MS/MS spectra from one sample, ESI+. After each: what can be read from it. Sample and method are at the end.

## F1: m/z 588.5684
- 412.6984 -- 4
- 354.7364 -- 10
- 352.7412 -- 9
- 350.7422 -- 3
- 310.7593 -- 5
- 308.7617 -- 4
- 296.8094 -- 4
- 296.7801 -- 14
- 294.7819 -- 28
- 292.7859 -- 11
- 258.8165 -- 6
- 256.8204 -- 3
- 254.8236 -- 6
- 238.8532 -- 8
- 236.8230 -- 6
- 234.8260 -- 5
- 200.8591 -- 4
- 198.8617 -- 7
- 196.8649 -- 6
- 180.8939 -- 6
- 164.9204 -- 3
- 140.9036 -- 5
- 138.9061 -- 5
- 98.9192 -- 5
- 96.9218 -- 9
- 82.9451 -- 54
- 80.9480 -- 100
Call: Reads as inorganic or metal-containing ion. Estimated probability 0.80. Retention 0.6 min.

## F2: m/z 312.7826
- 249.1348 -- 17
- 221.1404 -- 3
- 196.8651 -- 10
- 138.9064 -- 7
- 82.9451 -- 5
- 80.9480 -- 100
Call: Reads as inorganic or metal-containing ion. Estimated probability 0.80. Retention 0.7 min.

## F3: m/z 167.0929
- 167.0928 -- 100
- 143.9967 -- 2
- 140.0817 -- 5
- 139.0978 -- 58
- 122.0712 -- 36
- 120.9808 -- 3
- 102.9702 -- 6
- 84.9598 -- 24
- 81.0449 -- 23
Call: Tentatively 4-amino-5-formamidomethyl-2-methylpyrimidine, Cc1ncc(CNC=O)c(N)n1 (C7H10N4O, [M+H]+). Estimated probability 0.65. Retention 0.8 min.
Peaks: 81.0449 = C4H5N2+ (C3H6N2O lost) | 122.0712 = C6H8N3+ (CH3NO lost) | 139.0978 = C6H11N4+ (CO lost) | 140.0817 = C6H10N3O+ (HCN lost) | 167.0928 = C7H11N4O+ precursor
Possible structures for C7H10N4O [M+H]+ (probability): 4-amino-5-formamidomethyl-2-methylpyrimidine, Cc1ncc(CNC=O)c(N)n1: 65% | none of these: 35%

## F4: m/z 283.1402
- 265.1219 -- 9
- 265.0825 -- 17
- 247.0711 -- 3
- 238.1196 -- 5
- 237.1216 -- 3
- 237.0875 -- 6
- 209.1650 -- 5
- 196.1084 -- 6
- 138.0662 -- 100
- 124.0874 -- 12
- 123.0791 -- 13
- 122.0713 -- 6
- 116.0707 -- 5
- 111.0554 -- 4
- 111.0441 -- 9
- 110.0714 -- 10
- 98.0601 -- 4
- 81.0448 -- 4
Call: Small ions: 138.0662 C6H8N3O+, 124.0874 C6H10N3+, 122.0713 C6H8N3+, 111.0441 C6H7O2+, 110.0714 C5H8N3+. Candidate ion formulas, none certain: C12H19N4O4+ (score 0.33, explains 74%). Retention 0.9 min.

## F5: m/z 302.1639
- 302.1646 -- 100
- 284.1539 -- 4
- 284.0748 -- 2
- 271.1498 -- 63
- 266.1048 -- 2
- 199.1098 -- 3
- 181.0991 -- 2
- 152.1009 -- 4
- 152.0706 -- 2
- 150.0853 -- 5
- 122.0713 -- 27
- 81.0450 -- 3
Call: Small ions: 122.0713 C6H8N3+, 81.0450 C4H5N2+. Retention 1.2 min.

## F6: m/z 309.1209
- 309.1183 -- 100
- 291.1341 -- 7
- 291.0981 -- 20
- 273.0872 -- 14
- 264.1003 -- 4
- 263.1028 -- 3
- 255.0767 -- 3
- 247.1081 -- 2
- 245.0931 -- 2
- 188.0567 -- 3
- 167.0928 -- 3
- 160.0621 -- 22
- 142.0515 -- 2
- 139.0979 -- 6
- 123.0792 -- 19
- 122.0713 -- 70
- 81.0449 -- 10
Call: Small ions: 160.0621 C7H6N5+, 139.0979 C6H11N4+, 122.0713 C6H8N3+, 81.0449 C4H5N2+. Retention 1.5 min.

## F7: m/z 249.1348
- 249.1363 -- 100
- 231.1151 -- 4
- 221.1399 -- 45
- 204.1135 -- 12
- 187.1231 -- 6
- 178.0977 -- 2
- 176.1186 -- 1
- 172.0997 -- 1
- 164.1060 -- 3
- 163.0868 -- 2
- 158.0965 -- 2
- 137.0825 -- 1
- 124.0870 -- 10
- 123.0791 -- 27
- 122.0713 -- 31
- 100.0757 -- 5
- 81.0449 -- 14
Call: Neutral losses: CO to 221.1399, CH3NO to 204.1135. Candidate ion formulas, none certain: C12H17N4O2+ (score 0.84, explains 94%). The first would be C12H16N4O2 as [M+H]+. Under C12H17N4O2+: assigned ions: 204.1135 C11H14N3O+, 178.0977 C9H12N3O+, 163.0868 C9H11N2O+, 124.0870 C6H10N3+, 122.0713 C6H8N3+, 100.0757 C5H10NO+, 81.0449 C4H5N2+. Retention 1.6 min.

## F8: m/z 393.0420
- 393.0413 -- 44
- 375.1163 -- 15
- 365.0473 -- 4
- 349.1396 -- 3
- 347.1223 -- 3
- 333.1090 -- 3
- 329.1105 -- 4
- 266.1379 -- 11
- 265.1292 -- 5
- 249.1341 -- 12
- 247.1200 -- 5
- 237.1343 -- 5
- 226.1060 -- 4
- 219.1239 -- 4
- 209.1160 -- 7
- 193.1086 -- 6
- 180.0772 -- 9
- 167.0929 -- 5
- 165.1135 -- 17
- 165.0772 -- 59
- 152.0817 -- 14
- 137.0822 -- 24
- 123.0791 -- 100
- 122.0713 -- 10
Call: Small ions: 167.0929 C7H11N4O+, 165.1135 C8H13N4+, 152.0817 C7H10N3O+, 137.0822 C6H9N4+, 122.0713 C6H8N3+. Candidate ion formulas, none certain: C16H14ClN4O4S+ (score 0.12, explains 62%). Retention 1.7 min.

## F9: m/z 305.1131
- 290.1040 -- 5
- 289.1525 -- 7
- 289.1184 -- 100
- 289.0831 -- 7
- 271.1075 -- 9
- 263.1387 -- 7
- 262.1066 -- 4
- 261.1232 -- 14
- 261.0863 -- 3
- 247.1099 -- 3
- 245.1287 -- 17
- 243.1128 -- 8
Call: Ion formula probably C15H17N2O5+. Retention 1.8 min.

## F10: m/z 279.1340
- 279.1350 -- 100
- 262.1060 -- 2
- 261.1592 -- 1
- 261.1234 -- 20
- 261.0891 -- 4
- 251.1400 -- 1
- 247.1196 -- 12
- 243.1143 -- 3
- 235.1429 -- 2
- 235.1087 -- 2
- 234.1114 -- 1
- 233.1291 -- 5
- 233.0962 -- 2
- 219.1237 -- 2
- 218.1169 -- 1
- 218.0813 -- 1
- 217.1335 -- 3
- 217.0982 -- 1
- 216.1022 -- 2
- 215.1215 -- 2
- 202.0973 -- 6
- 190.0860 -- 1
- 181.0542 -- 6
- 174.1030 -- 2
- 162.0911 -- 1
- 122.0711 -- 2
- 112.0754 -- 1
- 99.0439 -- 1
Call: Composition C14H19N2O4+; not identified further. This scan alone may not settle the call. Retention 2.2 min.

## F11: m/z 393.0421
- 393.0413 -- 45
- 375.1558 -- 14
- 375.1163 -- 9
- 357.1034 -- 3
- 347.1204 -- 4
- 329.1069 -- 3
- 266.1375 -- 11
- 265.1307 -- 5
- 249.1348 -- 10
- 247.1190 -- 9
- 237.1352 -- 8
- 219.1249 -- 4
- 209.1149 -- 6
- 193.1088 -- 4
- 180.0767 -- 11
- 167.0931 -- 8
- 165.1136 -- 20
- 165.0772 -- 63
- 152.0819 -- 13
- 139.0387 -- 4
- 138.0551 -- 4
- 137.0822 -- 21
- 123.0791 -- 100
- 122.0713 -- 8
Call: Small ions: 167.0931 C7H11N4O+, 165.1136 C8H13N4+, 152.0819 C7H10N3O+, 137.0822 C6H9N4+, 122.0713 C6H8N3+. Candidate ion formulas, none certain: C16H14ClN4O4S+ (score 0.11, explains 61%). Retention 2.5 min.

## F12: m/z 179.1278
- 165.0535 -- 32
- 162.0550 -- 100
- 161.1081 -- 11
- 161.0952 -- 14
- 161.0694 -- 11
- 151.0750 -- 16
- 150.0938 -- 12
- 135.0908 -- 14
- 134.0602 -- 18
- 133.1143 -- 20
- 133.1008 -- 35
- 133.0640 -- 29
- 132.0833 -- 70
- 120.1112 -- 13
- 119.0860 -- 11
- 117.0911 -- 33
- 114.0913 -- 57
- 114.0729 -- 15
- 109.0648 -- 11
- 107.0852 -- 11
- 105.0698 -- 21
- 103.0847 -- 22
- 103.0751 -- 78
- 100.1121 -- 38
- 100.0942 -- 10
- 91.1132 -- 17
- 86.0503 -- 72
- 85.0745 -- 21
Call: Composition C8H19O4+; not identified further. This scan alone may not settle the call. Retention 2.7 min.

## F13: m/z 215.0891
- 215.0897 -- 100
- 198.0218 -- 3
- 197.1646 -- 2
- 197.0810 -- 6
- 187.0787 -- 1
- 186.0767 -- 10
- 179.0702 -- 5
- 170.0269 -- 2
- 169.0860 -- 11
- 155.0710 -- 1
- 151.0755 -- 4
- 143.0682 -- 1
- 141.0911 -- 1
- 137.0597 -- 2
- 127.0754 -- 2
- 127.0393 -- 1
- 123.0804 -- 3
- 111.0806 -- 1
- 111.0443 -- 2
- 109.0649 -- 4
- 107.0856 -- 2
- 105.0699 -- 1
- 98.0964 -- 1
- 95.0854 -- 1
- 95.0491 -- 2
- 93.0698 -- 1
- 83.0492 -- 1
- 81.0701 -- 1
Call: Ion formula probably C8H16NaO5+. This ion alone may not settle the call. Retention 2.7 min.

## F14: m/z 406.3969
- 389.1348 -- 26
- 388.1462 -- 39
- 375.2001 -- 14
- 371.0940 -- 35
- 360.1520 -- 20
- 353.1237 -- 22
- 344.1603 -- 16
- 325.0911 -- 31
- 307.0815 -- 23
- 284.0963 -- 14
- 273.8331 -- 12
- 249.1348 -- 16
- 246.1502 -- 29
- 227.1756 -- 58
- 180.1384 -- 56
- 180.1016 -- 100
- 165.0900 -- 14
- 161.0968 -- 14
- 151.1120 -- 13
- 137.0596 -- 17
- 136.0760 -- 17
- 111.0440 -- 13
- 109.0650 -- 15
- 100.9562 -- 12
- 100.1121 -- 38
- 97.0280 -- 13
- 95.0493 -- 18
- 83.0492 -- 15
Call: Small ions: 151.1120 C10H15O+, 136.0760 C8H10NO+, 111.0440 C6H7O2+, 109.0650 C7H9O+, 100.1121 C6H14N+, 95.0493 C6H7O+, 83.0492 C5H7O+. Possible markers: 136.0760 (tyrosine immonium). Retention 2.9 min.

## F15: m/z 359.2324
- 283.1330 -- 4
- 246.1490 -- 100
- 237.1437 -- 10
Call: C21H31N2O3+; most likely C21H30N2O3 as [M+H]+. No structure assigned. Estimated probability 0.71. Retention 2.9 min.
Peaks: 246.1490 = C15H20NO2+

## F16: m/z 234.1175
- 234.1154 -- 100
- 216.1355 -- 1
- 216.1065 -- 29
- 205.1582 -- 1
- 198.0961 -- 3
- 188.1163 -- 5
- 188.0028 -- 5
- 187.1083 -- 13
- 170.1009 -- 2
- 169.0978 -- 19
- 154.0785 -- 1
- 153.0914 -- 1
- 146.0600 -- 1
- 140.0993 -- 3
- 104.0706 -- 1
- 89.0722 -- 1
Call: Neutral losses: H2O to 216.1065, 2 H2O to 198.0961. Retention 3.1 min.

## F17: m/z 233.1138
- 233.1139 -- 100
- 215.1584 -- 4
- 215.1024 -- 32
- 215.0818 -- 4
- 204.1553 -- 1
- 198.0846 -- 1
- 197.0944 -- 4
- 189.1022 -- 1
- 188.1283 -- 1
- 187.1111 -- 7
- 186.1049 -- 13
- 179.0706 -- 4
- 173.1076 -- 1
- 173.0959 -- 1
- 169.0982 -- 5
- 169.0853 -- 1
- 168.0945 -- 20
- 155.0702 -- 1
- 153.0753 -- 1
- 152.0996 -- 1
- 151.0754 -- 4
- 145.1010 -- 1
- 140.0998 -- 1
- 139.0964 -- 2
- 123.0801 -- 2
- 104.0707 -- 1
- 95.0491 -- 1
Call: Neutral losses: H2O to 215.1024. Small ions: 151.0754 C9H11O2+. Retention 3.1 min.

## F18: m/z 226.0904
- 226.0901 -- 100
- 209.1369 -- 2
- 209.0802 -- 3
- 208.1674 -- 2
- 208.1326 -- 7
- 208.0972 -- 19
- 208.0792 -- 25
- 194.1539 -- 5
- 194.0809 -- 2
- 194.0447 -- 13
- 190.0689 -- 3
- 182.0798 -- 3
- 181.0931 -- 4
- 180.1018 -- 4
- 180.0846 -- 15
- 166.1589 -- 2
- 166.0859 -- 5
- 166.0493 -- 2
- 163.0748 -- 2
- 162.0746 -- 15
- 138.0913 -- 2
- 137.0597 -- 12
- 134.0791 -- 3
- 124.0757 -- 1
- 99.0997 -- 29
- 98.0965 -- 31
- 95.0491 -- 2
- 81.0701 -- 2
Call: Composition C10H13N2O4+; not identified further. What was isolated is the M+1 isotope of that ion. Retention 3.1 min.

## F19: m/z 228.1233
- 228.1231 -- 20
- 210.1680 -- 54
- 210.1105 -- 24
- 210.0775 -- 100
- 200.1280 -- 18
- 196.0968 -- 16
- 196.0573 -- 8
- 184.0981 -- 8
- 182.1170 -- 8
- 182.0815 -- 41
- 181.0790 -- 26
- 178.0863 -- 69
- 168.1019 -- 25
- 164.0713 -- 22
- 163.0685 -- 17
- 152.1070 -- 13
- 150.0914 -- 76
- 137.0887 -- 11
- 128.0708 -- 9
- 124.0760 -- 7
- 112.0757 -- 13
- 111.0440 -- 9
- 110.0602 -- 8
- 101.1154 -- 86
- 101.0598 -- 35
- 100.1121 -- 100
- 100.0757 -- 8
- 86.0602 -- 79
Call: C11H18NO4+; most likely C11H17NO4 as [M+H]+. No structure assigned. Estimated probability 0.84. Retention 3.6 min.
Peaks: 86.0602 = C4H8NO+ | 100.0757 = C5H10NO+ | 100.1121 = C6H14N+ | 101.0598 = C5H9O2+ | 110.0602 = C6H8NO+ | 111.0440 = C6H7O2+ | 112.0757 = C6H10NO+ | 124.0760 = C7H10NO+ | 128.0708 = C6H10NO2+ | 150.0914 = C9H12NO+ (C2H6O3 lost) | 152.1070 = C9H14NO+ (C2H4O3 lost) | 164.0713 = C9H10NO2+ (C2H8O2 lost) | 168.1019 = C9H14NO2+ (C2H4O2 lost) | 178.0863 = C10H12NO2+ (CH6O2 lost) | 182.0815 = C9H12NO3+ (C2H6O lost) | 182.1170 = C10H16NO2+ (CH2O2 lost) | 196.0968 = C10H14NO3+ (CH4O lost) | 200.1280 = C10H18NO3+ (CO lost) | 228.1231 = C11H18NO4+ precursor

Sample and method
Source given for the study: environmental samples
MS platform: Q Exactive
Setting: dark incubation experiment
Extract: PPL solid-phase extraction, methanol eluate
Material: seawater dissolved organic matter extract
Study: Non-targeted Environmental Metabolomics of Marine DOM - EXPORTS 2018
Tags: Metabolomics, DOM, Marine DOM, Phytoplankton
